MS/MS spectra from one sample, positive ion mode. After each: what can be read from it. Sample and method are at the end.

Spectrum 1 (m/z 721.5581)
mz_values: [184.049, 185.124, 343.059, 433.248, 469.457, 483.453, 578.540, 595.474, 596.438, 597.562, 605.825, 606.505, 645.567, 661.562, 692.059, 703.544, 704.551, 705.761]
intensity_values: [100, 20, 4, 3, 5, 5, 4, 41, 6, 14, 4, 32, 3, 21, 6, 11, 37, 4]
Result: Tentative composition C42H78N2O5P+. This scan alone may not settle the call. It comes off at 83.7 min.

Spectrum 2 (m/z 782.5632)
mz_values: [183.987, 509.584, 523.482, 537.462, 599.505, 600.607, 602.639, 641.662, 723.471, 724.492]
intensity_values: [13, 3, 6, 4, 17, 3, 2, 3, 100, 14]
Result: The ion is C42H82NNaO8P+. This scan alone may not settle the call. Some main peaks are unassigned, so the spectrum may be mixed. It comes off at 83.7 min.

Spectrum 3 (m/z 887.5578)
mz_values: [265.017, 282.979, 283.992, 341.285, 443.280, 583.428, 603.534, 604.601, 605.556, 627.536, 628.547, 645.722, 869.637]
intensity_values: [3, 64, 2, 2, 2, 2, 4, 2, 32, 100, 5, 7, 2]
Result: Tentative composition C47H84O13P+. This scan alone may not settle the call. It comes off at 83.8 min.

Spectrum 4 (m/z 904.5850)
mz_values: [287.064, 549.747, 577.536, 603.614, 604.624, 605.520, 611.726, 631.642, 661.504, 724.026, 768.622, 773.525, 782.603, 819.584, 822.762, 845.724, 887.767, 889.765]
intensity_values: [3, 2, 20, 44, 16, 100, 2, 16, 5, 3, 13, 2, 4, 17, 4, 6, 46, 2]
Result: Tentative composition C47H87NO13P+. It comes off at 83.8 min.

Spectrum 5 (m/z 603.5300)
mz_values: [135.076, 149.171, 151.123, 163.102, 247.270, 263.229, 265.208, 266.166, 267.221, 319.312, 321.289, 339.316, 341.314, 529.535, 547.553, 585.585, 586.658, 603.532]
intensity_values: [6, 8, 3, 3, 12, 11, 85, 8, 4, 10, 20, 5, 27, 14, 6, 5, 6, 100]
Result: Tentative composition C39H71O4+. This scan alone may not settle the call. Some main peaks are unassigned, so the spectrum may be mixed. It comes off at 84.0 min.

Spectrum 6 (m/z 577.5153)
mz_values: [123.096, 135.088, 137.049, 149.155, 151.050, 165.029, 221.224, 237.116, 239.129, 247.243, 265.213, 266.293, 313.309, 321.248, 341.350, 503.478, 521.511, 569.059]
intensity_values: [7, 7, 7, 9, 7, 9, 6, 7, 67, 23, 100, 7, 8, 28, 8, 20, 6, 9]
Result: The ion is C37H69O4+. This scan alone may not settle the call. It comes off at 84.4 min.

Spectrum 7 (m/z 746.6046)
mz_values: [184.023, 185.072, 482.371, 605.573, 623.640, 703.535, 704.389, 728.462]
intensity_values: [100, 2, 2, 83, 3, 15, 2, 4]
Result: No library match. Tentative formulas, best first: C42H85NO7P+ (68% of fragment height). It comes off at 84.4 min.

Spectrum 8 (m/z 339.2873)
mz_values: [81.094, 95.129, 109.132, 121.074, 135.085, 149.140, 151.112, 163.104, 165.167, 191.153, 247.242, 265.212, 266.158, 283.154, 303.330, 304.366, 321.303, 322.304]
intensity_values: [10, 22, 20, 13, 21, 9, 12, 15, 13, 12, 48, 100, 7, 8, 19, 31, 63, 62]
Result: Tentative composition C21H39O3+. This scan alone may not settle the call. Some main peaks are unassigned, so the spectrum may be mixed. It comes off at 84.4 min.

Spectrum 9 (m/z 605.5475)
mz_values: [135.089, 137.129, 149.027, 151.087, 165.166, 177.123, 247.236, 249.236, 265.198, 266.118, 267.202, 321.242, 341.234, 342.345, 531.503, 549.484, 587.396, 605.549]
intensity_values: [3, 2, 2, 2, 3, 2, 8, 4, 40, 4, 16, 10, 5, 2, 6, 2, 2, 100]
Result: The ion is C39H73O4+. This scan alone may not settle the call. It comes off at 84.5 min.

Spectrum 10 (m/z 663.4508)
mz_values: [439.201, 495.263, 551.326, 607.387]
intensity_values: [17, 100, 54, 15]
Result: Fragments: 551.326 C34H48O4P+, 495.263 C30H40O4P+, 439.201 C26H32O4P+. Likely Tris(2,4-di-tert-butylphenyl)phosphate, CC(C)(C)c1ccc(OP(=O)(Oc2ccc(C(C)(C)C)cc2C(C)(C)C)Oc2ccc(C(C)(C)C)cc2C(C)(C)C)c(C(C)(C)C)c1 or a close isomer (C42H63O4P, [M+H]+). Estimated probability 0.75. It comes off at 84.6 min.
Chance of each structure for C42H63O4P [M+H]+: 43% Tris(2,4-di-tert-butylphenyl)phosphate, CC(C)(C)c1ccc(OP(=O)(Oc2ccc(C(C)(C)C)cc2C(C)(C)C)Oc2ccc(C(C)(C)C)cc2C(C)(C)C)c(C(C)(C)C)c1; 4% tris(3,5-ditert-butylphenyl) phosphate, CC(C)(C)c1cc(OP(=O)(Oc2cc(C(C)(C)C)cc(C(C)(C)C)c2)Oc2cc(C(C)(C)C)cc(C(C)(C)C)c2)cc(C(C)(C)C)c1; 53% none of these

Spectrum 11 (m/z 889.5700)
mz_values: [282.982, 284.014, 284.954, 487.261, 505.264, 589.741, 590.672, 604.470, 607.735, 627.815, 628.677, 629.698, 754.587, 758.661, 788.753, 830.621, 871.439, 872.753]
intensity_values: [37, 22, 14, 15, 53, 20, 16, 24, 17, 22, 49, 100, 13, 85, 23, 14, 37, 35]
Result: Tentative composition C47H86O13P+. Another ion of the same compound would help confirm this. It comes off at 84.6 min.

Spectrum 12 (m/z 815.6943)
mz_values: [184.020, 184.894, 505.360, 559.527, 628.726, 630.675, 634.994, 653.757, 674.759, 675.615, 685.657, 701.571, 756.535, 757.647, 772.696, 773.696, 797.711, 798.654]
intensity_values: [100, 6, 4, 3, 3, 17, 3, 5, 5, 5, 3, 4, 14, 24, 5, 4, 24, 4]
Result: Tentative composition C47H96N2O6P+. This scan alone may not settle the call. It comes off at 84.8 min.

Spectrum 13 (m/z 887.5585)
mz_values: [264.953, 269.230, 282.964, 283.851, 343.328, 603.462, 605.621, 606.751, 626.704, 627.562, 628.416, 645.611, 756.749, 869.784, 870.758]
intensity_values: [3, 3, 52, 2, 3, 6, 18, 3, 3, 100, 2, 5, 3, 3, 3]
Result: A weak lead: PI 38:4, C47H83O13P, [M+H]+. This scan alone may not settle the call. Estimated probability 0.69. It comes off at 84.9 min.

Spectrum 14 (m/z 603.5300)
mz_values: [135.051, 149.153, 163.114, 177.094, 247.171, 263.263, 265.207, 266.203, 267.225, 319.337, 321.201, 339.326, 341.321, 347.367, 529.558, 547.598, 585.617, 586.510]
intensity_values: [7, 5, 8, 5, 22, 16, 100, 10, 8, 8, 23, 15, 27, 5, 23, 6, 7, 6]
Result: The ion is C39H71O4+. This scan alone may not settle the call. It comes off at 85.0 min.

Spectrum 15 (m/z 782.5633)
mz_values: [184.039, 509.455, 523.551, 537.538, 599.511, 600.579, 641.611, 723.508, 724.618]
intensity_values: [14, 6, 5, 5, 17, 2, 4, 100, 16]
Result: Tentative composition C42H82NNaO8P+. This scan alone may not settle the call. Some main peaks are unassigned, so the spectrum may be mixed. It comes off at 85.2 min.

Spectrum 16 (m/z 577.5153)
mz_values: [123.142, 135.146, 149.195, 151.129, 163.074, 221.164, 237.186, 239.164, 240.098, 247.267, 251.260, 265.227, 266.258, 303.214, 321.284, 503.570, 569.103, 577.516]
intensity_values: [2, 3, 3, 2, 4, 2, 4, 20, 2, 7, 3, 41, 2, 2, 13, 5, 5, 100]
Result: The ion is C37H69O4+. This scan alone may not settle the call. It comes off at 85.4 min.

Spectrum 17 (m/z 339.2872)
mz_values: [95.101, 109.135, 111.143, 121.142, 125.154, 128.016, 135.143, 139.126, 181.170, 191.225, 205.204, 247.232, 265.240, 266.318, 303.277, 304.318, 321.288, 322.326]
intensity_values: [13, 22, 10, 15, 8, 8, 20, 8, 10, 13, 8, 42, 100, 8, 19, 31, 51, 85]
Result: The ion is C21H39O3+. This scan alone may not settle the call. Some main peaks are unassigned, so the spectrum may be mixed. It comes off at 85.5 min.

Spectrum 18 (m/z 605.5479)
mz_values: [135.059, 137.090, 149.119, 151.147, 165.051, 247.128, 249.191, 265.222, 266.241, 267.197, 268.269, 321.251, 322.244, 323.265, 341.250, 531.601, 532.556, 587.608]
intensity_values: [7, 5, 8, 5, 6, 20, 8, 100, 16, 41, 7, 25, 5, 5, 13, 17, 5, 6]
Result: The ion is C39H73O4+. This scan alone may not settle the call. It comes off at 85.6 min.

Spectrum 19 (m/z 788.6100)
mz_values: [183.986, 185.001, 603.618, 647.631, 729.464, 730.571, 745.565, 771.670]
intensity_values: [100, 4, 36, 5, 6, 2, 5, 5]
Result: Tentative composition C44H87NO8P+. It comes off at 85.6 min.

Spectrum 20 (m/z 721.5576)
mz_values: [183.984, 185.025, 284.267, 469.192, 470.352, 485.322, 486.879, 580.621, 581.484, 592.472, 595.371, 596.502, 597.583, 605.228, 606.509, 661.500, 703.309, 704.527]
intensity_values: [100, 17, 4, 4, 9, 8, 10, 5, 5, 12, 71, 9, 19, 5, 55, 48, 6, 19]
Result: Tentative composition C42H78N2O5P+. This scan alone may not settle the call. It comes off at 85.8 min.

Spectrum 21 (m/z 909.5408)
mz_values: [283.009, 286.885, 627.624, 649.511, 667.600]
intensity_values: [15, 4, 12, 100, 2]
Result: Tentative composition C49H82O13P+. Estimated probability 0.63. It comes off at 85.9 min.

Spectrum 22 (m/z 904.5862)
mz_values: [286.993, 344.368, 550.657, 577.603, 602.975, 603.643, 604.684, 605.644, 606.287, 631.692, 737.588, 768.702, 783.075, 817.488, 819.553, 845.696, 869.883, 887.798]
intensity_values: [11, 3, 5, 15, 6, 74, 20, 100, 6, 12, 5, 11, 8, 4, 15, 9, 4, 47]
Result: Assigned ions: 737.588 C44H81O8+, 603.643 C42H83O+, 286.993 C10H8O8P+. Tentative composition C47H87NO13P+. Estimated probability 0.61. It comes off at 85.9 min.

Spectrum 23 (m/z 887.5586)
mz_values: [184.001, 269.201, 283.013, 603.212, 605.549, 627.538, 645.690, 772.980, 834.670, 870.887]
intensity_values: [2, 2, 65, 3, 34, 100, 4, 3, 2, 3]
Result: Tentative composition C47H84O13P+. It comes off at 86.0 min.

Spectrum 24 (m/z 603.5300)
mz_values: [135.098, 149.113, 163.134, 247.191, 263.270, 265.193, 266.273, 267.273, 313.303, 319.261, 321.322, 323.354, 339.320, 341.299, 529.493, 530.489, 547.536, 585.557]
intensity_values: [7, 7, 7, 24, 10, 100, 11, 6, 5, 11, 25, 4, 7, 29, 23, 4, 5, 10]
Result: Ion C39H71O4+, likely [M+H-H2O]+ of C39H72O5; structure open. This scan alone may not settle the call. Estimated probability 0.90. It comes off at 86.1 min.

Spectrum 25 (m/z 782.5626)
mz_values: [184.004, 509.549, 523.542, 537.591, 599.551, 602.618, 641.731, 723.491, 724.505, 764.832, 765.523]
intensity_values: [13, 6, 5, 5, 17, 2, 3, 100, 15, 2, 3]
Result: Assigned ions: 723.491 C39H73NaO8P+, 599.551 C37H76O3P+. Probably PC 34:1, C42H82NO8P, as [M+Na]+. Estimated probability 0.77. It comes off at 86.2 min.

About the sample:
Source: Homo sapiens
Mass spectrometer: LTQ Orbitrap Velos
Preparation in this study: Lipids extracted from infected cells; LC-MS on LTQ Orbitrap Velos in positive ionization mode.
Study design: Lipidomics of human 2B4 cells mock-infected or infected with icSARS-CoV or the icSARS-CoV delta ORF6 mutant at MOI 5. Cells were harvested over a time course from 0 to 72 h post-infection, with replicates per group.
Treatment: icSARS-CoV infection
Material: cells
Time: 72 h post-infection
Strain: 2B4
Dose: MOI 5
Method: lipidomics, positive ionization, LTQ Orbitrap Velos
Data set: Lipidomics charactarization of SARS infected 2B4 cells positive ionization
Tags: proteomics
